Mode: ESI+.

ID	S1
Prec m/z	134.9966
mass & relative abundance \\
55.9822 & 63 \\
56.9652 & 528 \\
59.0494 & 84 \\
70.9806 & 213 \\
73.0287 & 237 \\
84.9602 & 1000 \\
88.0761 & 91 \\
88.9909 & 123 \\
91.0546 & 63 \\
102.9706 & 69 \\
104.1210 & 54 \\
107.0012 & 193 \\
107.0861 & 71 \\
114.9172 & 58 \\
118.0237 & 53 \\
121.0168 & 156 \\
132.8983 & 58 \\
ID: Reads as metal adduct ion. Estimated probability 0.85. Observed at 12.0 min. CE 35.

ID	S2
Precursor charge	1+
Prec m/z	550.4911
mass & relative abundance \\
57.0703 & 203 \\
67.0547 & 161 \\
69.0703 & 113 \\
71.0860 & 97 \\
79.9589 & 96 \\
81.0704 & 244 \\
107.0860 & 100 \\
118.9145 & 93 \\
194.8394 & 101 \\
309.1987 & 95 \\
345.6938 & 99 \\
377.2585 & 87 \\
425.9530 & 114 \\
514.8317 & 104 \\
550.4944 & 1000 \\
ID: Ion formula probably C35H65O4+. Observed at 12.0 min. CE 35.

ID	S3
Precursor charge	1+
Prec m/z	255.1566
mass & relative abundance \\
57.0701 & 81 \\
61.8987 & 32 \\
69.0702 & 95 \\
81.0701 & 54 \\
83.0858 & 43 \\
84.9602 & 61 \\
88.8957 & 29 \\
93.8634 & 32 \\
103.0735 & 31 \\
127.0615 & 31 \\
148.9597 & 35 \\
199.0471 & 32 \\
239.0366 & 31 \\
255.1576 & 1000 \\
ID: Composition C12H24NaO4+; not identified further. This ion alone may not settle the call. The spectrum may be mixed. Observed at 12.0 min. CE 35.

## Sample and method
Organism or sample type: Vibrio cholerae
Acquired on: Thermo Fusion Orbitrap
Strain: N16961 background
Method: rp pos
Material: bacterial cells
Sample: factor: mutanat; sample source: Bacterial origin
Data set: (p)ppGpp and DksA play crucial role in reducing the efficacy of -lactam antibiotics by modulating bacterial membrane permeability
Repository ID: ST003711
